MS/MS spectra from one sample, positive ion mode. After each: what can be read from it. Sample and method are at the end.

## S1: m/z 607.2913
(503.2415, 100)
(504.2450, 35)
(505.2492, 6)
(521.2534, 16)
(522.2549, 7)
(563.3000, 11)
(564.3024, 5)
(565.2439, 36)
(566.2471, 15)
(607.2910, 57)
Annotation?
Precursor loses C3H6 to 565.2439, CO2 to 563.3000. Formula: undetermined. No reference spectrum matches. It comes off at 6.3 min.

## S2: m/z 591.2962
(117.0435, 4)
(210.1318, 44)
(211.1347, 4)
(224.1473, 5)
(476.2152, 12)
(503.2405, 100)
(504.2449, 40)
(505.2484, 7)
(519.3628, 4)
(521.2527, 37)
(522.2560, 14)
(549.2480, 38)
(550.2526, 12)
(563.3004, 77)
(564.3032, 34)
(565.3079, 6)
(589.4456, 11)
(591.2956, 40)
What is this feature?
Precursor loses CO to 563.3004, C3H6 to 549.2480. Formula: undetermined. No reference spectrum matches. It comes off at 6.3 min.

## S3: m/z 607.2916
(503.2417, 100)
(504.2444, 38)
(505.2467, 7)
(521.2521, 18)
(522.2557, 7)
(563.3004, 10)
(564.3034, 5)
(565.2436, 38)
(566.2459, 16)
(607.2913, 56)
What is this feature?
Precursor loses C3H6 to 565.2436, CO2 to 563.3004. Formula: undetermined. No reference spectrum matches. It comes off at 6.3 min.

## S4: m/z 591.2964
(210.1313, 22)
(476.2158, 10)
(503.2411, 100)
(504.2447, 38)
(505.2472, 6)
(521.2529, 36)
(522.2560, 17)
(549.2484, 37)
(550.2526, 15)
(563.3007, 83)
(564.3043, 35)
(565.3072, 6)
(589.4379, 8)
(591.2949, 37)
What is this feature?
Precursor loses CO to 563.3007, C3H6 to 549.2484. Formula: undetermined. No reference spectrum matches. It comes off at 6.3 min.

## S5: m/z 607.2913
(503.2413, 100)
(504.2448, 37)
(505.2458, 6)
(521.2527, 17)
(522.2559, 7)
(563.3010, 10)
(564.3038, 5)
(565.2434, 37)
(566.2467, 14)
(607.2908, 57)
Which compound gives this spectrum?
Precursor loses C3H6 to 565.2434, CO2 to 563.3010. Formula: undetermined. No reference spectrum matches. It comes off at 6.3 min.

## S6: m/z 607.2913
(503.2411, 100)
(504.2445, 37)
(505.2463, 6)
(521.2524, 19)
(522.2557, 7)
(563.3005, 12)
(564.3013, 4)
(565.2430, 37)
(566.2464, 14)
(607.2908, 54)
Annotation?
Precursor loses C3H6 to 565.2430, CO2 to 563.3005. Formula: undetermined. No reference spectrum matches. It comes off at 6.4 min.

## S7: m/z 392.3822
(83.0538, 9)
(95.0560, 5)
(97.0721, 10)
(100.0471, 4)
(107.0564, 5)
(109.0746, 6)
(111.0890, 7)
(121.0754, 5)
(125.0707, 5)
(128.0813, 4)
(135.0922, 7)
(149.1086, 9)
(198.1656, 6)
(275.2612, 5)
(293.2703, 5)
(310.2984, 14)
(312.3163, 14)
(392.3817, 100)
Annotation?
Fragments with one fitting formula: 135.0922 C8H11N2+, 128.0813 C5H10N3O+, 125.0707 C6H9N2O+, 121.0754 C7H9N2+. Formula: undetermined. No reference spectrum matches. It comes off at 6.5 min.

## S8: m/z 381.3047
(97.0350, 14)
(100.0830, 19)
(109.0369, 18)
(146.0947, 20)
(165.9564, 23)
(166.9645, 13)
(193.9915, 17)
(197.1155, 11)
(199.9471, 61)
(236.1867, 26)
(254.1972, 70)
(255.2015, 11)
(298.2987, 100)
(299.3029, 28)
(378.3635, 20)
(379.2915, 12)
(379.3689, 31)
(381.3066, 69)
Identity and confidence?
Formula: undetermined. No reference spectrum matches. It comes off at 6.5 min.

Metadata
Species: Moorena bouillonii
Acquired on: impact HD
Setting: Guam
Material: cyanobacterial biomass
Latitude and longitude as deposited: 13.65 N, 144.85 E
Extract: dichloromethane-methanol (2:1)
Shrimp association: shrimp
Project: Moorena bouillonii extracts
